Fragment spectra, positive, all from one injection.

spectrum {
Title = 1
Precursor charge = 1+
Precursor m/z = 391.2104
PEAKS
mz:57.0701 ab:12 <C4H9+>
mz:71.0854 ab:16 <C5H11+>
mz:95.0489 ab:30 <C6H7O+>
mz:95.0853 ab:37 <C7H11+>
mz:107.0854 ab:10 <C8H11+>
mz:109.1011 ab:10 <C8H13+>
mz:121.1010 ab:16
mz:123.0438 ab:34 <C7H7O2+>
mz:145.1010 ab:20 <C11H13+>
mz:149.0230 ab:100 <C8H5O3+>
mz:153.0543 ab:9 <C8H9O3+>
mz:167.0336 ab:13 <C8H7O4+>
mz:173.1321 ab:23 <C13H17+>
mz:201.1268 ab:17 <C14H17O+>
mz:219.1374 ab:34 <C14H19O2+>
mz:267.1735 ab:13 <C19H23O+>
mz:275.0363 ab:15
mz:295.1685 ab:27 <C20H23O2+ (loss of C2H8O4)>
mz:323.1636 ab:16 <C21H23O3+ (loss of CH8O3)>
mz:327.1945 ab:25 <C21H27O3+ (loss of CH2O2 + H2O)>
mz:336.0031 ab:18
mz:341.1738 ab:16 <C21H25O4+ (loss of CH6O2)>
mz:345.2050 ab:48 <C21H29O4+ (loss of CH2O2)>
mz:355.1894 ab:16 <C22H27O4+ (loss of 2 H2O)>
mz:359.1455 ab:97
mz:360.1487 ab:14
mz:373.2007 ab:33 <C22H29O5+ (loss of H2O)>
mz:391.2112 ab:29 <C22H31O6+ (precursor)>
}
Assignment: Likely formula C22H30O6 ([M+H]+, ion C22H31O6+). Estimated probability 0.77. Elutes at 4.2 min.

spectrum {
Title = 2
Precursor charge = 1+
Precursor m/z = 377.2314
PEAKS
mz:95.0489 ab:29 <C6H7O+>
mz:95.0853 ab:23 <C7H11+>
mz:109.1010 ab:53 <C8H13+>
mz:111.0439 ab:25 <C6H7O2+>
mz:119.0853 ab:32 <C9H11+>
mz:121.1009 ab:43
mz:123.0438 ab:47 <C7H7O2+>
mz:133.1009 ab:22 <C10H13+>
mz:139.0387 ab:65 <C7H7O3+>
mz:145.1009 ab:61 <C11H13+>
mz:147.1165 ab:30 <C11H15+>
mz:153.0543 ab:34 <C8H9O3+>
mz:187.1478 ab:56 <C14H19+>
mz:189.1633 ab:40 <C14H21+>
mz:192.0627 ab:24
mz:208.0940 ab:41
mz:213.1269 ab:26 <C15H17O+>
mz:241.1219 ab:26
mz:259.1318 ab:22 <C16H19O3+>
mz:281.1892 ab:22 <C20H25O+ (loss of C2H8O4)>
mz:309.1841 ab:36 <C21H25O2+ (loss of CH8O3)>
mz:327.1947 ab:49 <C21H27O3+ (loss of CH6O2)>
mz:341.2106 ab:29 <C22H29O3+ (loss of 2 H2O)>
mz:342.0421 ab:100
mz:359.1464 ab:26
mz:359.2212 ab:69 <C22H31O4+ (loss of H2O)>
mz:360.0527 ab:38
mz:377.2345 ab:36 <C22H33O5+ (precursor)>
}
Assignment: Likely formula C22H32O5 ([M+H]+, ion C22H33O5+). Estimated probability 0.88. Elutes at 4.2 min.
Ranked candidates for C22H32O5 [M+H]+: Mangnardone F, C=C(C)C(O)CC=C(C)C1CCC2(C)OC3=C(CC12)C(=O)C(OC)CC3O (41%); Mangnardone H, COC1CC(O)C2=C(CC3C(C(C)=CCC=C(C)CO)CCC3(C)O2)C1=O (4%); not listed (55%)

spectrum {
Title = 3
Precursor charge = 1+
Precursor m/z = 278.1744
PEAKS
mz:55.0544 ab:1 <C4H7+>
mz:69.0698 ab:1 <C5H9+>
mz:81.0698 ab:1 <C6H9+>
mz:93.0696 ab:1
mz:95.0854 ab:1 <C7H11+>
mz:97.1010 ab:3 <C7H13+>
mz:107.0851 ab:1
mz:140.0339 ab:17 <C6H6NO3+>
mz:145.1012 ab:1
mz:154.0495 ab:7 <C7H8NO3+>
mz:159.1163 ab:1 <C12H15+>
mz:168.0651 ab:2 <C8H10NO3+>
mz:173.0958 ab:1 <C12H13O+>
mz:180.0653 ab:1 <C9H10NO3+ (loss of C7H14)>
mz:182.0808 ab:3 <C9H12NO3+ (loss of C7H12)>
mz:194.0807 ab:1 <C10H12NO3+ (loss of C6H12)>
mz:196.0964 ab:1
mz:208.0963 ab:4 <C11H14NO3+ (loss of C5H10)>
mz:215.1426 ab:1 <C15H19O+ (loss of CH5NO2)>
mz:217.0855 ab:4
mz:218.0889 ab:7
mz:219.0649 ab:3
mz:222.1120 ab:1
mz:243.0648 ab:1
mz:243.1377 ab:1 <C16H19O2+ (loss of H2O + NH3)>
mz:261.0749 ab:1
mz:261.1469 ab:1
mz:278.1744 ab:100 <C16H24NO3+ (precursor)>
}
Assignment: Likely formula C16H23NO3 ([M+H]+, ion C16H24NO3+). Estimated probability 0.86. Elutes at 4.3 min.
Ranked candidates for C16H23NO3 [M+H]+: Cordypyridone B, C=CC1(C)CC(C)CC(C)C1c1c(O)ccn(O)c1=O (33%); CC1CC(C)C2c3c(ccn(O)c3=O)OC(C)C2(C)C1 (16%); C=CCC1CC(C)CC(C)C1c1c(O)ccn(O)c1=O (12%); Hypocrellutin A, CC1CC(C)C2c3c(ccn(O)c3=O)OC(C)(C1)C2C (10%); not listed (29%)

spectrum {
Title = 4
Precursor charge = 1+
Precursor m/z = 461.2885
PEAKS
mz:85.0646 ab:18 <C5H9O+>
mz:95.0489 ab:5 <C6H7O+>
mz:113.0594 ab:14 <C6H9O2+>
mz:121.0646 ab:5 <C8H9O+>
mz:123.0801 ab:8 <C8H11O+>
mz:135.0801 ab:4 <C9H11O+>
mz:161.0957 ab:5 <C11H13O+>
mz:173.0957 ab:6 <C12H13O+>
mz:227.1425 ab:4 <C16H19O+>
mz:265.1580 ab:10
mz:283.1689 ab:10 <C19H23O2+>
mz:295.2046 ab:9 <C21H27O+>
mz:311.1997 ab:17 <C21H27O2+>
mz:313.2166 ab:5 <C21H29O2+>
mz:329.2106 ab:7 <C21H29O3+>
mz:337.2151 ab:22
mz:349.2155 ab:5 <C24H29O2+>
mz:357.2053 ab:6 <C22H29O4+>
mz:367.2253 ab:5 <C24H31O3+ (loss of C3H10O3)>
mz:389.2463 ab:17 <C27H33O2+ (loss of H8O4)>
mz:407.2568 ab:61 <C27H35O3+ (loss of 3 H2O)>
mz:408.2604 ab:10
mz:420.0970 ab:6
mz:425.2675 ab:100 <C27H37O4+ (loss of 2 H2O)>
mz:426.2712 ab:15
mz:443.2778 ab:42 <C27H39O5+ (loss of H2O)>
mz:444.2815 ab:7
mz:461.2883 ab:87 <C27H41O6+ (precursor)>
}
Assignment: Likely formula C27H40O6 ([M+H]+, ion C27H41O6+). Likely class: Steroids and steroid derivatives. Estimated probability 0.79. Elutes at 4.3 min.

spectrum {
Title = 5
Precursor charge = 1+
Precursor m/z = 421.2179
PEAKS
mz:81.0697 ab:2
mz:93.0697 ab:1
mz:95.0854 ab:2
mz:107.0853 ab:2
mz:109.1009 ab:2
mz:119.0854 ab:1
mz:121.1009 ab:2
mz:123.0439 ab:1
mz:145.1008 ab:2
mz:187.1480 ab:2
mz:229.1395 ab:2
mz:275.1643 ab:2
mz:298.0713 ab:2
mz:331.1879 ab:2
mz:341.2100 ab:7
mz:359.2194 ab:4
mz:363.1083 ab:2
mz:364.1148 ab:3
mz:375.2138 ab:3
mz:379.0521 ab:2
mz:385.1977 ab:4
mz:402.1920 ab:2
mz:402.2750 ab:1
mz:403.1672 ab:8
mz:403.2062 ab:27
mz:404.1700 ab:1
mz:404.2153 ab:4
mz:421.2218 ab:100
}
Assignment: Losses from the precursor: 2 H2O to 385.1977, CH2O2 to 375.2138. Low-mass fragments fit 145.1008 C11H13+, 109.1009 C8H13+, 107.0853 C8H11+, 95.0854 C7H11+, 93.0697 C7H9+, 81.0697 C6H9+. Formula: undetermined. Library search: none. Elutes at 4.4 min.

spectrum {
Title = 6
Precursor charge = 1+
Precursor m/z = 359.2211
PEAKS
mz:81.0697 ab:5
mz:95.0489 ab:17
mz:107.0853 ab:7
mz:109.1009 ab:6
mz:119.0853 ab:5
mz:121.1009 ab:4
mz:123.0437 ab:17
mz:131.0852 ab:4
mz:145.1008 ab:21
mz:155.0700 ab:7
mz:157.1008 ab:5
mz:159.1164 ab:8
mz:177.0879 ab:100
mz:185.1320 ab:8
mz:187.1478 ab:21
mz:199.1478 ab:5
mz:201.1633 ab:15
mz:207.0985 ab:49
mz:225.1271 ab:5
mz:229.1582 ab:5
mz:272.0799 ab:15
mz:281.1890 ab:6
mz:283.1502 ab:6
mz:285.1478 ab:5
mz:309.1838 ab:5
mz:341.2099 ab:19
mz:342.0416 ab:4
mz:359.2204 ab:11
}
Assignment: Likely formula C22H30O4 ([M+H]+, ion C22H31O4+). Some main peaks are unassigned, so the spectrum may be mixed. Elutes at 4.4 min.

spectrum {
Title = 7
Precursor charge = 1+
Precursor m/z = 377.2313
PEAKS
mz:81.0697 ab:27 <C6H9+>
mz:85.0282 ab:33 <C4H5O2+>
mz:93.0697 ab:26 <C7H9+>
mz:95.0489 ab:56 <C6H7O+>
mz:95.0853 ab:58 <C7H11+>
mz:107.0853 ab:46 <C8H11+>
mz:109.1010 ab:45 <C8H13+>
mz:119.0853 ab:35 <C9H11+>
mz:121.1010 ab:33
mz:123.0438 ab:100 <C7H7O2+>
mz:145.1009 ab:83 <C11H13+>
mz:157.1008 ab:27 <C12H13+>
mz:159.1165 ab:35 <C12H15+>
mz:173.1321 ab:38 <C13H17+>
mz:187.1477 ab:61 <C14H19+>
mz:201.1271 ab:57 <C14H17O+>
mz:201.1633 ab:45 <C15H21+>
mz:213.1267 ab:41 <C15H17O+>
mz:219.1372 ab:37 <C14H19O2+>
mz:231.1375 ab:35 <C15H19O2+>
mz:313.1792 ab:30 <C20H25O3+ (loss of C2H8O2)>
mz:323.1638 ab:36
mz:341.1736 ab:63
mz:341.2108 ab:36 <C22H29O3+ (loss of 2 H2O)>
mz:342.0421 ab:99
mz:359.1842 ab:86
mz:359.2220 ab:33 <C22H31O4+ (loss of H2O)>
mz:360.0526 ab:33
}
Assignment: Likely formula C22H32O5 ([M+H]+, ion C22H33O5+). Estimated probability 0.75. Elutes at 4.4 min.

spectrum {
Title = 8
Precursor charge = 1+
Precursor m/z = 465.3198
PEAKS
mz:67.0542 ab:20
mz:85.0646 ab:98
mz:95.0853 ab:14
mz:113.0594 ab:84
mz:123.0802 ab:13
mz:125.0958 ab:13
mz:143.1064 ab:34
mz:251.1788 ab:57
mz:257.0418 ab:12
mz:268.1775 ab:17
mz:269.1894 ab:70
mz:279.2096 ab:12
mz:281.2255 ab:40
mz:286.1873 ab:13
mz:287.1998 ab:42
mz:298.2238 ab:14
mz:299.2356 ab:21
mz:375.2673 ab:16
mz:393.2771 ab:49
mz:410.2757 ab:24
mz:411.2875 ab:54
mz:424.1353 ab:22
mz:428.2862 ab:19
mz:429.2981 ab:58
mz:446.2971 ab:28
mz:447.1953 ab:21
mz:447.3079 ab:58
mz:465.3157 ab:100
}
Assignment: Losses from the precursor: 2 H2O to 429.2981, 3 H2O to 411.2875. Tentative formulas, best first: C27H45O6+ (score 0.93, explains 60%). If C27H45O6+: peaks explained: 429.2981 C27H41O4+, 411.2875 C27H39O3+, 393.2771 C27H37O2+, 375.2673 C27H35O+, 299.2356 C21H31O+, 287.1998 C19H27O2+, 251.1788 C19H23+, 143.1064 C8H15O2+, 125.0958 C8H13O+, 123.0802 C8H11O+, 113.0594 C6H9O2+, 95.0853 C7H11+, 85.0646 C5H9O+, 67.0542 C5H7+. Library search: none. Elutes at 4.5 min.

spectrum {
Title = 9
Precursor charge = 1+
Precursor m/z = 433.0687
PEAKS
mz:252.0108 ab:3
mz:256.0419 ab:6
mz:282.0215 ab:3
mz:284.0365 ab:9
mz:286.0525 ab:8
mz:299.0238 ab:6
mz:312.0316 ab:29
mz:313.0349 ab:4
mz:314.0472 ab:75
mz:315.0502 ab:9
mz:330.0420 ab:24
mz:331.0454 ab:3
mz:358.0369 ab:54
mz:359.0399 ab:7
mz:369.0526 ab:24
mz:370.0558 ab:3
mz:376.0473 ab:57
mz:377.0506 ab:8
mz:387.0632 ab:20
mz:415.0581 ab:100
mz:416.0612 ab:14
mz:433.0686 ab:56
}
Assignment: Likely iron adduct ion: FeC18H21N2O7+. Estimated probability 0.57. Elutes at 4.5 min.

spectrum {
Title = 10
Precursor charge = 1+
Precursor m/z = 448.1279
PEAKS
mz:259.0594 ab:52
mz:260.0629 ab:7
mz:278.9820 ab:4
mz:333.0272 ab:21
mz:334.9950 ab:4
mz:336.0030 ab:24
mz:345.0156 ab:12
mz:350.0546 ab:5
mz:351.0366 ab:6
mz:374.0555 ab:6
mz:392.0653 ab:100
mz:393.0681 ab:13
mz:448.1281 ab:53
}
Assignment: Losses from the precursor: C4H8 to 392.0653. Tentative formulas, best first: C18H28NO8P2+ (score 0.45, explains 75%). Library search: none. Elutes at 4.5 min.

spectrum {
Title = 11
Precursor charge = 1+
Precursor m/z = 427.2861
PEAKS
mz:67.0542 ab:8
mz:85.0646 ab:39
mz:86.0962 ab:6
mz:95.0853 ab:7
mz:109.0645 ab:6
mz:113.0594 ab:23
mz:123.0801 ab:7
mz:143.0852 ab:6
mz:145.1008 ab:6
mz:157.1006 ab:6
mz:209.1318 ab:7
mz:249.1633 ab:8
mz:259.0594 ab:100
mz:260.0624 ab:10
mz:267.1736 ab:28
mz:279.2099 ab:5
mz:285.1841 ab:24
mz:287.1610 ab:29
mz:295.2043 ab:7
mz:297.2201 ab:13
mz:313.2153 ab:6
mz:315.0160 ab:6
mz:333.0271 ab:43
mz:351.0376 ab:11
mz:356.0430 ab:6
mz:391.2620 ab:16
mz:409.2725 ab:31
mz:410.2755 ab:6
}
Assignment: Low-mass fragments fit 157.1006 C12H13+, 145.1008 C11H13+, 143.0852 C11H11+, 123.0801 C8H11O+, 113.0594 C6H9O2+, 109.0645 C7H9O+, 95.0853 C7H11+, 86.0962 C5H12N+, 85.0646 C5H9O+, 67.0542 C5H7+. Formula: undetermined. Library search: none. Elutes at 4.5 min.

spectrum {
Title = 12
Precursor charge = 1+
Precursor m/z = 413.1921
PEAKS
mz:177.0518 ab:5 <C8H10NaO3+>
mz:241.1192 ab:1 <C14H18NaO2+>
mz:259.1298 ab:19 <C14H20NaO3+>
mz:260.1330 ab:2
mz:353.1711 ab:1
mz:395.1817 ab:2 <C22H28NaO5+ (loss of H2O)>
mz:413.1922 ab:100 <C22H30NaO6+ (precursor)>
}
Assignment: Likely formula C22H30O6 ([M+Na]+, ion C22H30NaO6+). Estimated probability 0.83. Elutes at 4.5 min.

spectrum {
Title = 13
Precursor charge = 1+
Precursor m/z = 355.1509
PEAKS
mz:67.0542 ab:2 <C5H7+>
mz:81.0697 ab:3 <C6H9+>
mz:93.0699 ab:2 <C7H9+>
mz:95.0853 ab:2 <C7H11+>
mz:97.1010 ab:2 <C7H13+>
mz:100.0755 ab:3
mz:107.0853 ab:2 <C8H11+>
mz:109.1009 ab:2 <C8H13+>
mz:133.1010 ab:2 <C10H13+>
mz:139.1115 ab:3 <C9H15O+>
mz:146.0809 ab:1
mz:147.1166 ab:2 <C11H15+>
mz:153.0545 ab:2 <C8H9O3+>
mz:157.0991 ab:2
mz:163.0363 ab:2 <C7H8NaO3+>
mz:177.0519 ab:25 <C8H10NaO3+>
mz:184.1693 ab:3
mz:198.1122 ab:7
mz:201.0884 ab:10 <C11H14NaO2+>
mz:215.1404 ab:21 <C13H20NaO+>
mz:216.1443 ab:2
mz:253.9978 ab:4
mz:272.0085 ab:2
mz:275.0544 ab:4
mz:328.0704 ab:5
mz:337.1780 ab:3
mz:349.0216 ab:3
mz:355.1505 ab:100 <C19H24NaO5+ (precursor)>
}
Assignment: Ion formula probably C19H24NaO5+. Estimated probability 0.74. Elutes at 4.6 min.

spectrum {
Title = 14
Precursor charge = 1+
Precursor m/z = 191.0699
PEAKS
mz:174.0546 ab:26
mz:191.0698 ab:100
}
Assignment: The ion is C11H11O3+. This scan alone may not settle the call. Elutes at 4.6 min.

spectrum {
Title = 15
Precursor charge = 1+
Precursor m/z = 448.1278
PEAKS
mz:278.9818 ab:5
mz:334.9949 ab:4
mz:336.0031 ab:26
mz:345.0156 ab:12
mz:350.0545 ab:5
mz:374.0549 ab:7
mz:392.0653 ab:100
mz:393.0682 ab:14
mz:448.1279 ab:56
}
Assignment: Likely metal adduct ion. Estimated probability 0.50. Elutes at 4.6 min.

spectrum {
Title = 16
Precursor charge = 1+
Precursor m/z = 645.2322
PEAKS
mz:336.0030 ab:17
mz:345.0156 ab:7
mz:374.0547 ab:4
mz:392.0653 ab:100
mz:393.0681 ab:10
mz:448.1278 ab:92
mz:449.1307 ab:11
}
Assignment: Ion formula probably C33H39O13+. What was isolated is the M+2 isotope of that ion. Elutes at 4.7 min.

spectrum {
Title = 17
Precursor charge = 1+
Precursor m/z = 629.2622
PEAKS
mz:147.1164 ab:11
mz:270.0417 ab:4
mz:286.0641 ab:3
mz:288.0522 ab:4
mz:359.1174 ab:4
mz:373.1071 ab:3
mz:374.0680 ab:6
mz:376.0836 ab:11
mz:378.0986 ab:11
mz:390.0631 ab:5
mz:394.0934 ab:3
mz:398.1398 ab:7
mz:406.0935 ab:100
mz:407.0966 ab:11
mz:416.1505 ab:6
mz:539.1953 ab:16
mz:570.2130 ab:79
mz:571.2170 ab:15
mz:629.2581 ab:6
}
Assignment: Low-mass fragments fit 147.1164 C11H15+. Tentative formulas, best first: C31H41N4O8S+ (score 0.15, explains 92%). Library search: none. Elutes at 4.7 min.

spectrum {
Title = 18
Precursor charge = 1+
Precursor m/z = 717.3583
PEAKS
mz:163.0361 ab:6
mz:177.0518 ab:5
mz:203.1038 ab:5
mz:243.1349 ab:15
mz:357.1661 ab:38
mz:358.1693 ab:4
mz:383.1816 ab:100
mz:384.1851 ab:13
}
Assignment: Tentative formulas, best first: C40H54NaO10+ (score 0.41, explains 97%). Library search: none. Elutes at 4.7 min.

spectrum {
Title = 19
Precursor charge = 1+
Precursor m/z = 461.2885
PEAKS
mz:85.0635 ab:25
mz:95.0478 ab:6
mz:113.0594 ab:20 <C6H9O2+>
mz:123.0801 ab:12 <C8H11O+>
mz:265.1581 ab:8
mz:283.1689 ab:17 <C19H23O2+>
mz:295.2040 ab:7
mz:311.1996 ab:16 <C21H27O2+>
mz:312.0319 ab:9
mz:313.2155 ab:11 <C21H29O2+>
mz:329.2100 ab:7 <C21H29O3+>
mz:337.2153 ab:17
mz:357.2048 ab:6 <C22H29O4+>
mz:358.0369 ab:11
mz:367.2262 ab:7 <C24H31O3+ (loss of C3H10O3)>
mz:376.0475 ab:23
mz:385.2361 ab:7 <C24H33O4+ (loss of C3H8O2)>
mz:389.2461 ab:15 <C27H33O2+ (loss of H8O4)>
mz:407.2567 ab:51 <C27H35O3+ (loss of 3 H2O)>
mz:408.2603 ab:8
mz:420.0985 ab:7
mz:424.2551 ab:12
mz:425.2673 ab:100 <C27H37O4+ (loss of 2 H2O)>
mz:426.2710 ab:14
mz:442.2652 ab:6
mz:443.2776 ab:45 <C27H39O5+ (loss of H2O)>
mz:444.2815 ab:7
mz:461.2888 ab:75 <C27H41O6+ (precursor)>
}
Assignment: Likely formula C27H40O6 ([M+H]+, ion C27H41O6+). Estimated probability 0.75. Elutes at 4.7 min.

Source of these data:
Species: Alternaria
Instrument: Q Exactive
Study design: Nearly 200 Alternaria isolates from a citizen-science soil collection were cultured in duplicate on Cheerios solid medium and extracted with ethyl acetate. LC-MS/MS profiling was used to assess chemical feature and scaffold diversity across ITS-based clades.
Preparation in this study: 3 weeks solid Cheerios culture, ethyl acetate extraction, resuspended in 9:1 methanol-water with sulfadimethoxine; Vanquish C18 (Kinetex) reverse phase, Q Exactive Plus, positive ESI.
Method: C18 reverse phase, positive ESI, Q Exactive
Material: fungal culture extract
Time: 3 weeks
Extract: ethyl acetate
Study: Chemical and Genetic Fungal Diversity
Repository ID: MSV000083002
